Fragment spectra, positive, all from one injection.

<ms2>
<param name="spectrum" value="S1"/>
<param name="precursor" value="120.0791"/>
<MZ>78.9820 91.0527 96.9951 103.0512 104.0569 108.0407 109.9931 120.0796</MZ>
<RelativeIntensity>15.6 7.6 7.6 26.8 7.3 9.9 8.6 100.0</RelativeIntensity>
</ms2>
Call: Best ion formula, uncertain: C6H11NNa+. This scan alone may not settle the call. Eluted at 38 s.

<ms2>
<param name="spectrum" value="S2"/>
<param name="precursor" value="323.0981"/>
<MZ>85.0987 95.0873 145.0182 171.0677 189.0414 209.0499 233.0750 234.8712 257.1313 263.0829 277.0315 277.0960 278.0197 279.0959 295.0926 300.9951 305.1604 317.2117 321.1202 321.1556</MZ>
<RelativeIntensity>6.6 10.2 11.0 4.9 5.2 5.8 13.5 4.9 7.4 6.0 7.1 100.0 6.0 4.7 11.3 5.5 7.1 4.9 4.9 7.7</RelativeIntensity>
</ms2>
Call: Best ion formula, uncertain: C11H20N2O7P+. This scan alone may not settle the call. Eluted at 109 s.
Chance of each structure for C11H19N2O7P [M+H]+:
CC(C)(C)c1onc(OCP(=O)(O)O)c1CC(N)C(=O)O: 27%
not listed: 73%
Peak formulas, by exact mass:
189.0414 = C6H10N2O3P+
277.0960 = C10H18N2O5P+ (CH2O2 lost)

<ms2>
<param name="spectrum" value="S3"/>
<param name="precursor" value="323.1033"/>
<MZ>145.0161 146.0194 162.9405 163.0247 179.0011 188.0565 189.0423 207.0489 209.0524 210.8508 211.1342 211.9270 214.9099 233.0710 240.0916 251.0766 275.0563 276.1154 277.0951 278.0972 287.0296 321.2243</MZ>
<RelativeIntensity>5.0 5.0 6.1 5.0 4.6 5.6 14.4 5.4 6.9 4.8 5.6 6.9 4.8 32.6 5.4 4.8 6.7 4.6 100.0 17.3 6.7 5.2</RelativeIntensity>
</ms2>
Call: Likely metal adduct ion. Eluted at 110 s.

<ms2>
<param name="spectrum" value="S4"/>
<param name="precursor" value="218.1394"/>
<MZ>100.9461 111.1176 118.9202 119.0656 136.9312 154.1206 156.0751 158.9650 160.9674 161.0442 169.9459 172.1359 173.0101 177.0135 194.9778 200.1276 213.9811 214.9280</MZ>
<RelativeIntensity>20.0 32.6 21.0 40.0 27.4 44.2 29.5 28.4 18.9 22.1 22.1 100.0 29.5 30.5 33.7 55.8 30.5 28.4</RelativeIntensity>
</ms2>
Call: Composition C10H20NO4+; not identified further. Eluted at 114 s.

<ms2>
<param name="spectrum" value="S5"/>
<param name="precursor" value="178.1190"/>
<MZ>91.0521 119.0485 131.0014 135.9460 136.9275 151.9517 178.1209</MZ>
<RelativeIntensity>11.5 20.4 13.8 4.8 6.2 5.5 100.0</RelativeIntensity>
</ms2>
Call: Best ion formula, uncertain: C9H17NNaO+. This scan alone may not settle the call. Eluted at 114 s.

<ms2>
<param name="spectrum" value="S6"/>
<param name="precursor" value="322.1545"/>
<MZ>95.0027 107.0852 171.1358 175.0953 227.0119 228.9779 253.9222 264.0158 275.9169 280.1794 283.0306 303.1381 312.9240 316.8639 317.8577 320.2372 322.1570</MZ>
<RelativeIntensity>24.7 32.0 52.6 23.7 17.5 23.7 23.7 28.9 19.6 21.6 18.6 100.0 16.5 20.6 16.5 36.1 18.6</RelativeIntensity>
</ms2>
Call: Best ion formula, uncertain: C19H20N3O2+. This scan alone may not settle the call. Eluted at 121 s.

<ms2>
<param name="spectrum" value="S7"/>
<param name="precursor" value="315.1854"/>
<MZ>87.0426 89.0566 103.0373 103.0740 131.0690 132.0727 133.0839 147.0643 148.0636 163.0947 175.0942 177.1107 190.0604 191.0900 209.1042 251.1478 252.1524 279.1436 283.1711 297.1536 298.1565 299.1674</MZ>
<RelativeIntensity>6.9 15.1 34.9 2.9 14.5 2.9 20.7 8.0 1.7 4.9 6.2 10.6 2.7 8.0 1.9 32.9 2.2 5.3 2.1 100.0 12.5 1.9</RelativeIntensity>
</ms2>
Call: Likely magnesium adduct ion: MgC15H31O3S+. Eluted at 130 s.

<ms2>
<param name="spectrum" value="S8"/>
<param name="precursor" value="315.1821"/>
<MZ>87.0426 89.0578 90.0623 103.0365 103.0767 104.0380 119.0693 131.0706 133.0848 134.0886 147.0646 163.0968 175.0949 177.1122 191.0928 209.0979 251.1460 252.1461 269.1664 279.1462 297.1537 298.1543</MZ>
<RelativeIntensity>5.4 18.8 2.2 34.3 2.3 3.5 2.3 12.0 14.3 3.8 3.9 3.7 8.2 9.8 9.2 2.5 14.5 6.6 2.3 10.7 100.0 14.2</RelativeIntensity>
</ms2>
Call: Likely magnesium adduct ion: MgC15H31O3S+. Eluted at 130 s.

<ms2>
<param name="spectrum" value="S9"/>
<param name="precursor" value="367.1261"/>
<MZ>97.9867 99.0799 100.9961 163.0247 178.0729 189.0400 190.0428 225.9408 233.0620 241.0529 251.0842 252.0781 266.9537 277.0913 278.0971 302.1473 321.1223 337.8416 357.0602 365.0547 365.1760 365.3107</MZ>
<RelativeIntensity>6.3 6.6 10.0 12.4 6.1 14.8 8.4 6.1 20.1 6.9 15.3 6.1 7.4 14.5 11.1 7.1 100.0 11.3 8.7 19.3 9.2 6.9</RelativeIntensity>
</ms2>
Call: Best ion formula, uncertain: C20H19N2O5+. This scan alone may not settle the call. Eluted at 131 s.

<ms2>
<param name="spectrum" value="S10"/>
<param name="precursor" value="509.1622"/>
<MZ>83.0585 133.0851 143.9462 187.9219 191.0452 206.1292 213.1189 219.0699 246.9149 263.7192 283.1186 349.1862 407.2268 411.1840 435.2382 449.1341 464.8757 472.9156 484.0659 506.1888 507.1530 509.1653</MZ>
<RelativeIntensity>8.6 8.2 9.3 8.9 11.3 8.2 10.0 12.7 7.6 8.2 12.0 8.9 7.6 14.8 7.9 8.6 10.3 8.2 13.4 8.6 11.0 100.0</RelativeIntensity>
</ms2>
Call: Best ion formula, uncertain: C22H30NaO12+. This scan alone may not settle the call. Eluted at 138 s.

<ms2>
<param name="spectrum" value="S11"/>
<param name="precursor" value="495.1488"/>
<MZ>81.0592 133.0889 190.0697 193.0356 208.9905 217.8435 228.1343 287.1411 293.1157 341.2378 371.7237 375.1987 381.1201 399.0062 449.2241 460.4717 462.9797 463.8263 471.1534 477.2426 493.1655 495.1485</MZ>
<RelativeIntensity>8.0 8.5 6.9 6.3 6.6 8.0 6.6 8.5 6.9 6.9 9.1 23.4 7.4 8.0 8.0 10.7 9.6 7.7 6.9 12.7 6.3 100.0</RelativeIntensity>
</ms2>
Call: Best ion formula, uncertain: C19H28KN4O9+. Another ion of the same compound would help confirm this. Eluted at 139 s.

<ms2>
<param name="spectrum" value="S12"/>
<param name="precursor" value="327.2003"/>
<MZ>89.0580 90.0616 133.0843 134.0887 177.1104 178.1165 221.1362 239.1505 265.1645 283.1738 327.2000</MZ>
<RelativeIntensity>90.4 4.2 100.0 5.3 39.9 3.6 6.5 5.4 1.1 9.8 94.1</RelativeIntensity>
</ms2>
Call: Best ion formula, uncertain: C14H31O8+. This scan alone may not settle the call. Much of the strong signal is not assigned to this ion. Eluted at 141 s.

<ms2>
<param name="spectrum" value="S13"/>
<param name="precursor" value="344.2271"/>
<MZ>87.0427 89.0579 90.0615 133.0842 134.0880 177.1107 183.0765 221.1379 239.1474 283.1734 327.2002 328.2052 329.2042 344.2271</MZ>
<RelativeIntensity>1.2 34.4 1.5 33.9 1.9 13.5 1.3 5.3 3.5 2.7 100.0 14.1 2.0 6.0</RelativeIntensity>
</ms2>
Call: [M+NH4]+ of C14H30O8, probably heptaethylene glycol, OCCOCCOCCOCCOCCOCCOCCO. This scan alone may not settle the call. Eluted at 142 s.
Chance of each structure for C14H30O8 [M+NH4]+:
heptaethylene glycol, OCCOCCOCCOCCOCCOCCOCCO: 89%
not listed: 11%
Peak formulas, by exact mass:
177.1107 = C8H17O4+
327.2002 = C14H31O8+ (NH3 lost)
344.2271 = C14H34NO8+ precursor

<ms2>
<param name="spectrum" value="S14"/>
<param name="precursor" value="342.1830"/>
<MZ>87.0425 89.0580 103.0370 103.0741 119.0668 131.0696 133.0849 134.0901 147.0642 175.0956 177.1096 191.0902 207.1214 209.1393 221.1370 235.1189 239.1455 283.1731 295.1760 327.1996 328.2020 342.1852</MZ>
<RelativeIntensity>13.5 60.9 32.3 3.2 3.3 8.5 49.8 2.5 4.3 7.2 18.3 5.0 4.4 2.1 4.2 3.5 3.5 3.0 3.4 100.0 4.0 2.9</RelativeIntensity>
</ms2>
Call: Likely magnesium adduct ion: MgC18H28N3S+. Eluted at 142 s.

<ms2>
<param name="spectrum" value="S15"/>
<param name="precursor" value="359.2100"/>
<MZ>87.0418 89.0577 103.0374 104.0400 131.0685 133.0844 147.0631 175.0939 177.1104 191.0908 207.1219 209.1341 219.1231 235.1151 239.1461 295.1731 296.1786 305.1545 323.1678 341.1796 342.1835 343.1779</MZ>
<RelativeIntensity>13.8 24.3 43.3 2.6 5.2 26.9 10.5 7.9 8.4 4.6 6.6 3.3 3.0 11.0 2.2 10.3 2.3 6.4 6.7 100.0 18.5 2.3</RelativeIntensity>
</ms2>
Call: Likely magnesium adduct ion: MgC17H35O4S+. Eluted at 142 s.

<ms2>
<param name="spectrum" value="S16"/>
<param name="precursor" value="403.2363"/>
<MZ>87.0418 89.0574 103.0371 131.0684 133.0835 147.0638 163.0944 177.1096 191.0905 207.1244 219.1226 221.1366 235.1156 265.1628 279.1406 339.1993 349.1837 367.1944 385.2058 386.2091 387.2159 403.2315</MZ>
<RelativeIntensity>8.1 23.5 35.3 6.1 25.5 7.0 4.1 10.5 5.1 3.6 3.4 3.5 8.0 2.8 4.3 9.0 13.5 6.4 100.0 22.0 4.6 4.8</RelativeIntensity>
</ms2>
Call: Likely magnesium adduct ion: MgC14H36N4O6Na+. Eluted at 151 s.

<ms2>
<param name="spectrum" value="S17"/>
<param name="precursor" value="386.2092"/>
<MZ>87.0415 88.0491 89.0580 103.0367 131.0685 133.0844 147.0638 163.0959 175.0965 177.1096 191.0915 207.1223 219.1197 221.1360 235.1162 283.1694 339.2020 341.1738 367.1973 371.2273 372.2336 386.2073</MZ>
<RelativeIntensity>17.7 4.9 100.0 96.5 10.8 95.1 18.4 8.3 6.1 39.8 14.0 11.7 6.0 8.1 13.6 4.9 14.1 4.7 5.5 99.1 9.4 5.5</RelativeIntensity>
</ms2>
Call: Likely magnesium adduct ion: MgC13H34N2O9+. Eluted at 152 s.

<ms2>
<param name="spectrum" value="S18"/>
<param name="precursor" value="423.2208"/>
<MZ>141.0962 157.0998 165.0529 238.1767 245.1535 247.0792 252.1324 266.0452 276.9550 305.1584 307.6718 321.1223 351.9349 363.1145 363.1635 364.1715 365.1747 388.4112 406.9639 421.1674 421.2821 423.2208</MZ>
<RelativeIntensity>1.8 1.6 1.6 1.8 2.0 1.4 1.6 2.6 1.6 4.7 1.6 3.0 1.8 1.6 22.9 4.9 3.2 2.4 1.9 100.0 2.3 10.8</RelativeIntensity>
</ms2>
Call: Best ion formula, uncertain: C26H32ClN2O+. This scan alone may not settle the call. Much of the strong signal is not assigned to this ion. Eluted at 155 s.

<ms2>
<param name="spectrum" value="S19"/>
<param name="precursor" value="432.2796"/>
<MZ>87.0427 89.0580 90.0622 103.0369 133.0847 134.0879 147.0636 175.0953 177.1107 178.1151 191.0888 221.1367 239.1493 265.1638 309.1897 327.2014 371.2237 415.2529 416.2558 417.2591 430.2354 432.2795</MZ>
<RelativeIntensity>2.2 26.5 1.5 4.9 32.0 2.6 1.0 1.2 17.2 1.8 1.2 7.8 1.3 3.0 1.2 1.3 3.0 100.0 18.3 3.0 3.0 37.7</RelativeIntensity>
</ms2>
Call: [M+NH4]+ of C18H38O10, probably Nonaethylene glycol, OCCOCCOCCOCCOCCOCCOCCOCCOCCO. Class: Organooxygen compounds. Eluted at 158 s.
Chance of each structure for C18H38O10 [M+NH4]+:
Nonaethylene glycol, OCCOCCOCCOCCOCCOCCOCCOCCOCCO: 87%
not listed: 13%
Peak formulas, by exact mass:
133.0847 = C6H13O3+
177.1107 = C8H17O4+
221.1367 = C10H21O5+
415.2529 = C18H39O10+ (NH3 lost)
432.2795 = C18H42NO10+ precursor

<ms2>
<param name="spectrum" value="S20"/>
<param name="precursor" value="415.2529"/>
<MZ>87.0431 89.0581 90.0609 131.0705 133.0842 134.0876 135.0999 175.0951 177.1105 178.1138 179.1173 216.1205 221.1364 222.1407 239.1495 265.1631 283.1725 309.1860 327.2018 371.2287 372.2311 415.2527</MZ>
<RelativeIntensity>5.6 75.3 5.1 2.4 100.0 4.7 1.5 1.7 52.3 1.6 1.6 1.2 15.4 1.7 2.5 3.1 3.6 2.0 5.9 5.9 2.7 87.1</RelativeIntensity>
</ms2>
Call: Composition C18H39O10+; not identified further. This scan alone may not settle the call. Much of the strong signal is not assigned to this ion. Eluted at 158 s.

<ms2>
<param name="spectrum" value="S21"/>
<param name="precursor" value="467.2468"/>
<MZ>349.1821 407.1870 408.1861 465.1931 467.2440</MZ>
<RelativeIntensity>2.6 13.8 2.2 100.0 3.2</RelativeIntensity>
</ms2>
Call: Best ion formula, uncertain: C19H40NaO11+. Another ion of the same compound would help confirm this. Much of the strong signal is not assigned to this ion. Eluted at 161 s.

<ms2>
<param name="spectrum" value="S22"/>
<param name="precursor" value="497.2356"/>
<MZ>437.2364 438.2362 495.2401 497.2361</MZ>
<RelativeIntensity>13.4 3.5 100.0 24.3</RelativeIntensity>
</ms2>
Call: Best ion formula, uncertain: C20H42KO11+. Another ion of the same compound would help confirm this. Much of the strong signal is not assigned to this ion. Eluted at 164 s.

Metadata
Source: Homo sapiens
Instrument: maXis
Study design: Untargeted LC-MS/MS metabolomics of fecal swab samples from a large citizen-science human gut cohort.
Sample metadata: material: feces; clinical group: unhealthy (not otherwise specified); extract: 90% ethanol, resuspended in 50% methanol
Project: AmericanGut3K dataset
